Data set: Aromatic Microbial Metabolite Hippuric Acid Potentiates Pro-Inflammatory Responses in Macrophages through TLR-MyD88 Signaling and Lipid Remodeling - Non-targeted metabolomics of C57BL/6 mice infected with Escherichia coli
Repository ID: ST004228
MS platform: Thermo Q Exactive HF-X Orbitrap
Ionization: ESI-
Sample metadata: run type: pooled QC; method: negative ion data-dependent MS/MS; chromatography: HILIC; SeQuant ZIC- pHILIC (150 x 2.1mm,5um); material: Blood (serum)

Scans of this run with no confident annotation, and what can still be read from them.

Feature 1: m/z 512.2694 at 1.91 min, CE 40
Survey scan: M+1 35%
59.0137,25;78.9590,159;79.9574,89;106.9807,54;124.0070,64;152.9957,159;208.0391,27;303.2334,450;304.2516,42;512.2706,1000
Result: Likely formula C26H43NO7S ([M-H]-, ion C26H42NO7S-). Confidence 0.84.
Ranked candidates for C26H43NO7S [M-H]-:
7-oxo-taurodeoxycholate, CC(CCC(=O)NCCS(=O)(=O)O)C1CCC2C3C(=O)CC4CC(O)CCC4(C)C3CC(O)C12C 0.35
CC(C=CC(=O)NCCS(=O)(=O)O)C1CCC2C3C(O)C(O)C4CC(O)CCC4(C)C3CCC12C 0.16
other 0.49
Assigned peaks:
59.0137 C2H3O2-
106.9807 C2H3O3S-
124.0070 C2H6NO3S-
303.2334 C20H31O2-
512.2706 C26H42NO7S- precursor

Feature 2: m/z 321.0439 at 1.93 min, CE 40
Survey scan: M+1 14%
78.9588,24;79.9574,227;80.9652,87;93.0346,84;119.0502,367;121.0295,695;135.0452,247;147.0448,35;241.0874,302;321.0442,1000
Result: Tentatively O=S(=O)(O)Oc1ccc(C2COc3cc(O)ccc3C2)cc1 or a related isomer (C15H14O6S, [M-H]-). Confidence 0.52.
Ranked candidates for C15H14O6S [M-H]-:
O=S(=O)(O)Oc1ccc(C2COc3cc(O)ccc3C2)cc1 0.29
O=S(=O)(O)Oc1ccc(C2CCc3ccc(O)cc3O2)cc1 (in silico) 0.03
other 0.68
Assigned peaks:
80.9652 HO3S-
93.0346 C6H5O-
119.0502 C8H7O-
121.0295 C7H5O2-
135.0452 C8H7O2-
147.0448 C9H7O2-
241.0874 C15H13O3- loss of SO3
321.0442 C15H13O6S- precursor

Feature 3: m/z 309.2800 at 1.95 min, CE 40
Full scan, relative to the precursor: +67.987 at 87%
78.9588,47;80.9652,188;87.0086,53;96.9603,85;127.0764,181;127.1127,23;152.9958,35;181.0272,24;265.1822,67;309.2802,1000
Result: Ion formula probably C20H37O2-.

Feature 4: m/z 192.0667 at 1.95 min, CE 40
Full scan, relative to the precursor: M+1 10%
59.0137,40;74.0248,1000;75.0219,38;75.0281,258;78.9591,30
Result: [M-H]- of C10H11NO3, probably Phenylacetylglycine, O=C(O)CNC(=O)Cc1ccccc1. Confidence 0.79.
Ranked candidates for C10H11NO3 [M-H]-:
Phenylacetylglycine, O=C(O)CNC(=O)Cc1ccccc1 0.79
other 0.21
Assigned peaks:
59.0137 C2H3O2- acetate or sugar cross-ring ion
74.0248 C2H4NO2- glycinate

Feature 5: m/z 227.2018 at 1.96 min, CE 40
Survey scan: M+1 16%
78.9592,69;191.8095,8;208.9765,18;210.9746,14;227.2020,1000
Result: Ion formula probably C14H27O2-.

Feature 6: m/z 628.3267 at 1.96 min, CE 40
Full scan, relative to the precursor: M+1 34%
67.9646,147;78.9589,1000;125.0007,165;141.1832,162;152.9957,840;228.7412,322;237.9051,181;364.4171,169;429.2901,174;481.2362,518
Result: Formula candidates: C31H51NO10P- (score 0.78, explains 51%). Top candidate: [M-H]- of C31H52NO10P. Under C31H51NO10P-: fragments: 481.2362 C25H38O7P-, 152.9957 C3H6O5P-, 125.0007 C2H6O4P-, 78.9589 O3P-.

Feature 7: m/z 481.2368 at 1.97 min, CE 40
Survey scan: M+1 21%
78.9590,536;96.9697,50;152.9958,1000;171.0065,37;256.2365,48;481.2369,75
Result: Likely formula C25H39O7P ([M-H]-, ion C25H38O7P-). Confidence 0.95.
Assigned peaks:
78.9590 O3P-
96.9697 H2O4P-
152.9958 C3H6O5P-
481.2369 C25H38O7P- precursor

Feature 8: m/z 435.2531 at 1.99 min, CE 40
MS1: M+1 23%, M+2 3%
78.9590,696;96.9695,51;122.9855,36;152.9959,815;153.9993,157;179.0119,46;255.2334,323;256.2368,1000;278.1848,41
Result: Ion formula probably C21H40O7P-. Confidence 0.82.
Assigned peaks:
78.9590 O3P-
96.9695 H2O4P-
152.9959 C3H6O5P-
179.0119 C5H8O5P-
255.2334 C16H31O2-

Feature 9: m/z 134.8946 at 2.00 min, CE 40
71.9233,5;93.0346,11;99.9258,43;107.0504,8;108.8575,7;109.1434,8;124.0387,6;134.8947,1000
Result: No confident match or formula.

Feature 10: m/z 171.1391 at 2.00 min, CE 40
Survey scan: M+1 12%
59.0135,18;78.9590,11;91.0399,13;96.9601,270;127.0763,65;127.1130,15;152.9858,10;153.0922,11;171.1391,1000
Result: Composition C10H19O2-; not identified further. This scan alone may not settle the call.

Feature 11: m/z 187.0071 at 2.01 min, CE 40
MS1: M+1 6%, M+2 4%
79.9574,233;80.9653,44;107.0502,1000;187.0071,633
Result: [M-H]- of C7H8O4S, probably p-Cresol sulfate, Cc1ccc(OS(=O)(=O)O)cc1. Confidence 0.74.
Ranked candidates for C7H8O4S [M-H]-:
p-Cresol sulfate, Cc1ccc(OS(=O)(=O)O)cc1 0.74
o-cresol sulfate, Cc1ccccc1OS(=O)(=O)O 0.05
other 0.21
Assigned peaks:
80.9653 HO3S-
107.0502 C7H7O- from *Oc1ccc(C)cc1
187.0071 C7H7O4S- precursor

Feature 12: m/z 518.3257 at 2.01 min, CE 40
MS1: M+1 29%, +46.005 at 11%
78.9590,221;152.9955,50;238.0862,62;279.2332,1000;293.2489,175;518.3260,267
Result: A weak lead: LPC 18:2, C26H50NO7P, [M-H]-. Confidence 0.65.
Assigned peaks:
78.9590 O3P-
152.9955 C3H6O5P-
279.2332 C18H31O2-
293.2489 C19H33O2-
518.3260 C26H49NO7P- precursor

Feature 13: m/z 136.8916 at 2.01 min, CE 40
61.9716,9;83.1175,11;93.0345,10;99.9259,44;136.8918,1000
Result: Likely inorganic or metal-containing ion. Confidence 0.65.

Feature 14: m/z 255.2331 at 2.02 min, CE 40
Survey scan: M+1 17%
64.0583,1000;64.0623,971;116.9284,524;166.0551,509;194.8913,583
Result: Ion formula probably C16H31O2-. Possibly formed in the source. Some main peaks are unassigned, so the spectrum may be mixed.

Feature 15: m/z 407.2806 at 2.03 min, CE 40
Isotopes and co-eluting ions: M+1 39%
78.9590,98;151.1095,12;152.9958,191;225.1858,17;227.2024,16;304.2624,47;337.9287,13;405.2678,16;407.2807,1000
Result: Ion formula probably C24H39O5-.

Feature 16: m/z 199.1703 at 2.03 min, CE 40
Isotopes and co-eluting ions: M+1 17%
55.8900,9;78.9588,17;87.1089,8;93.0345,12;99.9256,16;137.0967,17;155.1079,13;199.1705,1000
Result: Likely formula C12H24O2 ([M-H]-, ion C12H23O2-).

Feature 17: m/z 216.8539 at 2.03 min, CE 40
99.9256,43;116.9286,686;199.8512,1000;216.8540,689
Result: Likely inorganic or metal-containing ion. Confidence 0.80.

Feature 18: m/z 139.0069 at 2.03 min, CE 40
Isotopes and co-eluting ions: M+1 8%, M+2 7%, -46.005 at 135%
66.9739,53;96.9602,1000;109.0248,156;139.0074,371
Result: Ion formula probably C3H7O4S-. Confidence 0.87.
Assigned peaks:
96.9602 HO4S- loss of C3H6
139.0074 C3H7O4S- precursor

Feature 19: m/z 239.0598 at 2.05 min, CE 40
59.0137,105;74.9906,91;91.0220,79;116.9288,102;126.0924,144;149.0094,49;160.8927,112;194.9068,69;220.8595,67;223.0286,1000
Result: Formula candidates: C8H15O6S- (score 0.62, explains 47%). Top candidate: [M-H]- of C8H16O6S. Under C8H15O6S-: assigned ions: 223.0286 C7H11O6S-, 149.0094 C4H5O6-, 91.0220 C3H7OS-, 74.9906 C2H3OS-, 59.0137 C2H3O2-. The spectrum may be mixed.

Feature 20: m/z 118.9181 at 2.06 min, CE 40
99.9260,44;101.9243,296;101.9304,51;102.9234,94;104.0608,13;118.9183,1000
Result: Likely inorganic or metal-containing ion. Confidence 0.80. The spectrum may be mixed.

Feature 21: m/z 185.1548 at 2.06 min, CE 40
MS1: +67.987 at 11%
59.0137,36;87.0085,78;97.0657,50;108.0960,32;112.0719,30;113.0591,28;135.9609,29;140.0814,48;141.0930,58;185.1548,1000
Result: Likely formula C11H22O2 ([M-H]-, ion C11H21O2-).

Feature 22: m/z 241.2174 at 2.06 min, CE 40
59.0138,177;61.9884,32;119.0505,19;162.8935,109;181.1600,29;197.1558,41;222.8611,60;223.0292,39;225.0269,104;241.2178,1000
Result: Composition C15H29O2-; not identified further. Possibly formed in the source. The spectrum may be mixed.

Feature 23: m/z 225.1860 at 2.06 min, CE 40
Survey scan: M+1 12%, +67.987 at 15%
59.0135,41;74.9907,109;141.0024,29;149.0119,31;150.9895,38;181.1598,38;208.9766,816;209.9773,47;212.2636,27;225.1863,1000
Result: Composition C14H25O2-; not identified further.

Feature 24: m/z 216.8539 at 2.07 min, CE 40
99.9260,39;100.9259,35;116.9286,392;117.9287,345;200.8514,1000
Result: Likely inorganic or metal-containing ion. Confidence 0.80.

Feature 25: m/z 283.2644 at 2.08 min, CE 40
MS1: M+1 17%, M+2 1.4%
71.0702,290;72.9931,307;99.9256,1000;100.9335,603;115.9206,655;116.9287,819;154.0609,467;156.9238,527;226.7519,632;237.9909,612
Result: Ion formula probably C18H35O2-. This scan alone may not settle the call. Some main peaks are unassigned, so the spectrum may be mixed.

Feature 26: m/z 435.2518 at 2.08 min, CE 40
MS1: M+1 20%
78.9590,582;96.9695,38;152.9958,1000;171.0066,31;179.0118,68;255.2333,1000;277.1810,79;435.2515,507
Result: Likely formula C21H41O7P ([M-H]-, ion C21H40O7P-). Confidence 0.98.
Assigned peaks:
78.9590 O3P-
152.9958 C3H6O5P-
179.0118 C5H8O5P-
255.2333 C16H31O2-
435.2515 C21H40O7P- precursor

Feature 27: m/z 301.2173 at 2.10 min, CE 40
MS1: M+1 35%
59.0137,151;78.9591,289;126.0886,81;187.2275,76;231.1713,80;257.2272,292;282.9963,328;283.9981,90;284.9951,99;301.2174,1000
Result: Composition C20H29O2-; not identified further.

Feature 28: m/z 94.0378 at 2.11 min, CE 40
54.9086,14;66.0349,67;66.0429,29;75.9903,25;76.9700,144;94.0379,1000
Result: Precursor loses CO to 66.0429.

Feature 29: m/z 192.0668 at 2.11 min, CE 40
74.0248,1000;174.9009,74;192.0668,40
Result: Likely formula C10H11NO3 ([M-H]-, ion C10H10NO3-). Confidence 0.89.
Assigned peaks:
74.0248 C2H4NO2-
192.0668 C10H10NO3- precursor

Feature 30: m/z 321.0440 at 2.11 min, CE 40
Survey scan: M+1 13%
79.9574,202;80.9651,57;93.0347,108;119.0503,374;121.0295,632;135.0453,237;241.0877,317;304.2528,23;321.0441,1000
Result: Tentatively O=S(=O)(O)Oc1ccc(C2COc3cc(O)ccc3C2)cc1 or a related isomer (C15H14O6S, [M-H]-). Confidence 0.52.
Ranked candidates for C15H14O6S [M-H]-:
O=S(=O)(O)Oc1ccc(C2COc3cc(O)ccc3C2)cc1 0.29
O=S(=O)(O)Oc1ccc(C2CCc3ccc(O)cc3O2)cc1 (in silico) 0.03
other 0.68
Assigned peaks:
80.9651 HO3S-
93.0347 C6H5O-
119.0503 C8H7O-
121.0295 C7H5O2-
135.0453 C8H7O2-
241.0877 C15H13O3- loss of SO3
321.0441 C15H13O6S- precursor
